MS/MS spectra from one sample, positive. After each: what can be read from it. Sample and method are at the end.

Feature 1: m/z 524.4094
[522.596,7]
[288.195,7] C18H26NO2+
[284.164,6] C18H22NO2+
[271.186,4]
[270.184,36] C18H24NO+
[269.172,22]
[268.168,100] C18H22NO+
[260.165,6] C16H22NO2+
[258.148,7] C16H20NO2+
[184.074,3]
Result: Tentative composition C34H54NO3+. (p = 0.66). Retention 655 s.

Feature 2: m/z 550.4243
[296.200,3]
[288.196,10] C18H26NO2+
[286.179,7] C18H24NO2+
[285.166,6]
[284.164,21] C18H22NO2+
[271.185,5]
[270.184,53] C18H24NO+
[269.171,19]
[268.168,100] C18H22NO+
[184.076,4] C12H10NO+
Result: Tentative composition C36H56NO3+. (p = 0.69). Retention 654 s.

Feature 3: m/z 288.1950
[288.195,100] C18H26NO2+ precursor
[202.088,3]
[200.105,2]
[188.111,2]
[188.071,9] C11H10NO2+
[176.069,5]
[175.063,32] C10H9NO2+•
[174.058,3]
[172.075,3] C11H10NO+
[147.071,3]
Result: The ion is C18H26NO2+. A better scan would help confirm this. (p = 0.98). Retention 650 s.

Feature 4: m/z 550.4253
[286.180,6] C18H24NO2+
[271.188,3]
[270.185,31] C18H24NO+
[269.173,17]
[268.169,100] C18H22NO+
[184.074,4] C12H10NO+
[183.067,3]
Result: Tentative composition C36H56NO3+. (p = 0.69). Retention 659 s.

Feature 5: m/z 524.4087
[522.595,3]
[288.196,4]
[271.185,4]
[270.184,38] C18H24NO+
[269.172,23]
[268.168,100] C18H22NO+
[260.164,8] C16H22NO2+
[258.148,9] C16H20NO2+
[184.075,4] C12H10NO+
[183.068,6]
Result: Tentative composition C34H54NO3+. (p = 0.66). Retention 656 s.

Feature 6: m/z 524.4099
[524.411,4] C34H54NO3+ precursor
[522.595,3]
[261.167,19]
[260.164,100] C16H22NO2+
[242.152,5] C16H20NO+
[241.141,14]
[240.138,59] C16H18NO+
[197.082,2]
[184.074,3]
[183.069,4]
Result: Tentative composition C34H54NO3+. A better scan would help confirm this. (p = 0.72). Retention 624 s.

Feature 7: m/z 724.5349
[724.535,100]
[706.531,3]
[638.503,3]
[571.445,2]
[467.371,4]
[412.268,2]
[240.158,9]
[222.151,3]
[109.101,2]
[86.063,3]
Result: Fragments with one fitting formula: 109.101 C8H13+. Retention 646 s.

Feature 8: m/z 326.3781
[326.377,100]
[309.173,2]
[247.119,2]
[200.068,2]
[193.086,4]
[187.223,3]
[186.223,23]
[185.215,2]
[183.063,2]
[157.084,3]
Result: The ion is C22H48N+. A better scan would help confirm this. Retention 681 s.

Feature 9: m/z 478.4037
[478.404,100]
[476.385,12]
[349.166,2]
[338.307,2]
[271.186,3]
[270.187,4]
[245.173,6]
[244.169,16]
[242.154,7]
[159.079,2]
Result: Ranked ion formulas (unconfirmed): C33H52NO+ (score 0.45, explains 38%). Retention 677 s.

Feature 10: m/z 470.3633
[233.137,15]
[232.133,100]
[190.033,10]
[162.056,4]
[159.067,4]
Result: Ranked ion formulas (unconfirmed): C27H52NO3S+ (score 0.19, explains 69%). Retention 641 s.

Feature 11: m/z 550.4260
[550.425,18] C36H56NO3+ precursor
[288.195,2]
[272.194,2]
[271.188,20]
[270.185,100] C18H24NO+
[268.170,7] C18H22NO+
Result: Tentative composition C36H56NO3+. (p = 0.53). Retention 619 s.
Candidates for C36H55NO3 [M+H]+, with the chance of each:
- CCCCCC=CCC=CCCCCCCCC(=O)OCCCCCCCCCc1cc(=O)c2ccccc2[nH]1 (in silico) 11%
- something else 89%

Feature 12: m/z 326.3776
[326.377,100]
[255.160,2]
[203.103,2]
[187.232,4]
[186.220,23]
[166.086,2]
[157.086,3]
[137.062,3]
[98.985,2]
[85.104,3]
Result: Tentative composition C22H48N+. Retention 680 s.

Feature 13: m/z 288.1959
[288.195,100] C18H26NO2+ precursor
[286.176,4]
[216.103,4] C13H14NO2+ (loss of C5H12)
[189.079,5] C11H11NO2+•
[188.069,9] C11H10NO2+
[187.056,3]
[186.052,4]
[176.066,7]
[175.062,35] C10H9NO2+•
[162.090,2]
Result: The ion is C18H26NO2+. A better scan would help confirm this. (p = 0.97). Retention 632 s.

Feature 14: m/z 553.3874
[553.388,49] C30H58NaO5S+ precursor
[551.631,3]
[315.175,5]
[314.183,21]
[313.179,100] C15H30NaO3S+
[263.195,3]
Result: Likely formula C30H58O5S ([M+Na]+, ion C30H58NaO5S+). (p = 0.71). Retention 645 s.
Candidates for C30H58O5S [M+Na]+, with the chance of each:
- Didodecyl 3,3'-sulphinylbispropionate, CCCCCCCCCCCCOC(=O)CC[S+]([O-])CCC(=O)OCCCCCCCCCCCC 37%
- something else 63%

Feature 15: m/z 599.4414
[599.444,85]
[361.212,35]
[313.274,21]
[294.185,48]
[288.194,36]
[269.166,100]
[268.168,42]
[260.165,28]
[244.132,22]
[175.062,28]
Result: Ranked ion formulas (unconfirmed): C36H59N2O5+ (score 0.16, explains 92%). Retention 623 s.

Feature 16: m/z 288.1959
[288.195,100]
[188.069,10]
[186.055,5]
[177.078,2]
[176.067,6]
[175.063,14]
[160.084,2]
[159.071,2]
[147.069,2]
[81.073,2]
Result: The ion is C18H26NO2+. A better scan would help confirm this. Retention 633 s.

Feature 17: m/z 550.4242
[288.195,6] C18H26NO2+
[286.179,6] C18H24NO2+
[284.165,3]
[271.188,6]
[270.184,34] C18H24NO+
[269.172,22]
[268.168,100] C18H22NO+
[184.074,4]
[183.068,3]
Result: Tentative composition C36H56NO3+. (p = 0.69). Retention 656 s.

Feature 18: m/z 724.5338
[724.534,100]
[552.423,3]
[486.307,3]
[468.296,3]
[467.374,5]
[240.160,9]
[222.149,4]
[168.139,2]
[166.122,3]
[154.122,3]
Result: Ranked ion formulas (unconfirmed): C41H74NO9+ (score 0.89, explains 79%). The first would be C41H73NO9 as [M+H]+. Assuming C41H74NO9+: main product ions: 486.307 C25H44NO8+, 468.296 C25H42NO7+, 467.374 C28H51O5+, 240.160 C13H22NO3+, 222.149 C13H20NO2+, 166.122 C10H16NO+, 154.122 C9H16NO+. Retention 653 s.

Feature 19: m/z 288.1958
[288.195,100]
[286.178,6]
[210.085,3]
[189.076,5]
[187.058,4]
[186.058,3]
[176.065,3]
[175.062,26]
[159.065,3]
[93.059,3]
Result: Tentative composition C18H26NO2+. Retention 666 s.

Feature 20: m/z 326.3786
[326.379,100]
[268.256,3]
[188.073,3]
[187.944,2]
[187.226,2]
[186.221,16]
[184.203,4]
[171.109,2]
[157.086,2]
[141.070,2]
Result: Tentatively Didecyl-dimethylammonium, CCCCCCCCCC[N+](C)(C)CCCCCCCCCC or a related isomer (C22H48N, [M]+). Retention 665 s.

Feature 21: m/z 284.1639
[284.163,49] C18H22NO2+ precursor
[202.087,11] C12H12NO2+ (loss of C6H10)
[200.069,11]
[199.064,12]
[188.071,19] C11H10NO2+ (loss of C7H12)
[186.054,100] C11H8NO2+ (loss of C7H14)
[176.071,15] C10H10NO2+
[175.061,68]
[174.055,40] C10H8NO2+
[146.061,34] C9H8NO+
Result: Tentative composition C18H22NO2+. The call may need more than this one scan. (p = 0.70). Retention 618 s.
Candidates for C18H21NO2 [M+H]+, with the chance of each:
- CCCCCC=CC=Cc1cc(=O)c2ccccc2n1O (in silico) 10%
- something else 90%

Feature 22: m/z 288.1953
[288.195,100] C18H26NO2+ precursor
[272.136,3]
[189.072,6]
[188.069,3]
[187.058,6]
[176.062,6]
[175.063,32] C10H9NO2+•
[158.060,3] C10H8NO+
[147.065,3]
[130.066,6] C9H8N+
Result: The ion is C18H26NO2+. A better scan would help confirm this. (p = 0.94). Retention 630 s.

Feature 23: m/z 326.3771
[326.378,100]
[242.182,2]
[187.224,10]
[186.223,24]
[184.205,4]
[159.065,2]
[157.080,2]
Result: The ion is C22H48N+. A better scan would help confirm this. Retention 663 s.

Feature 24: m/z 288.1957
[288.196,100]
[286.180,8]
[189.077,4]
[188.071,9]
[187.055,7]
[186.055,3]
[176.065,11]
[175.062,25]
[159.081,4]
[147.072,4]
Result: The ion is C18H26NO2+. A better scan would help confirm this. Retention 649 s.

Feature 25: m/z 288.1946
[288.195,100] C18H26NO2+ precursor
[286.182,4]
[189.075,3]
[188.070,3] C11H10NO2+
[186.055,3]
[176.065,8]
[175.063,27] C10H9NO2+•
[159.066,3]
[147.067,4] C9H9NO+•
[146.058,3]
Result: The ion is C18H26NO2+. A better scan would help confirm this. (p = 0.98). Retention 652 s.

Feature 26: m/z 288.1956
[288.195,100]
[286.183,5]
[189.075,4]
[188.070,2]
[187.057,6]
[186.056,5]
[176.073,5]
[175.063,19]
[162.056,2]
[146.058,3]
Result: The ion is C18H26NO2+. Retention 668 s.

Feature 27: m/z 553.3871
[553.387,59] C30H58NaO5S+ precursor
[551.632,3]
[315.177,5]
[314.184,15]
[313.179,100] C15H30NaO3S+
[264.199,2]
[263.196,4]
Result: Likely formula C30H58O5S ([M+Na]+, ion C30H58NaO5S+). (p = 0.71). Retention 643 s.
Candidates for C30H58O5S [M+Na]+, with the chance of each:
- Didodecyl 3,3'-sulphinylbispropionate, CCCCCCCCCCCCOC(=O)CC[S+]([O-])CCC(=O)OCCCCCCCCCCCC 37%
- something else 63%

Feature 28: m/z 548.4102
[288.196,5] C18H26NO2+
[285.167,3]
[284.163,13] C18H22NO2+
[270.179,4]
[269.172,18]
[268.169,100] C18H22NO+
[261.168,6]
[260.164,26] C16H22NO2+
[184.075,5] C12H10NO+
[183.068,5]
Result: Tentative composition C36H54NO3+. (p = 0.50). Retention 626 s.

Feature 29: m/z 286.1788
[286.180,100] C18H24NO2+ precursor
[244.169,6] C16H22NO+ (loss of C2H2O)
[202.084,7]
[188.069,13]
[186.053,32]
[176.070,11] C10H10NO2+
[175.062,64] C10H9NO2+•
[174.056,7]
[159.069,5]
[146.060,26] C9H8NO+
Result: Likely formula C18H23NO2 ([M+H]+, ion C18H24NO2+). A better scan would help confirm this. (p = 0.74). Retention 629 s.

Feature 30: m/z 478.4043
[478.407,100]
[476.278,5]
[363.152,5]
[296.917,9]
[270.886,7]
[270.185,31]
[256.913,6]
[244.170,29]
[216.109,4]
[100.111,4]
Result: Fragments with one fitting formula: 100.111 C6H14N+. Ranked ion formulas (unconfirmed): C33H52NO+ (score 0.31, explains 34%). Retention 682 s.

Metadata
Organism: Pseudomonas aeruginosa
Acquired on: impact
Preparation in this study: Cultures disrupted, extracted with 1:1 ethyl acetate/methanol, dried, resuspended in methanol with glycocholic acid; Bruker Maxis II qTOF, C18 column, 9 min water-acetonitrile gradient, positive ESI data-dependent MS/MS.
Sample: porcine gastric mucin % w/v: 0.5; medium: Romling artificial sputum medium; strain: PAO1; time: 72 h; setting: static 24-well plate, 37 C
Data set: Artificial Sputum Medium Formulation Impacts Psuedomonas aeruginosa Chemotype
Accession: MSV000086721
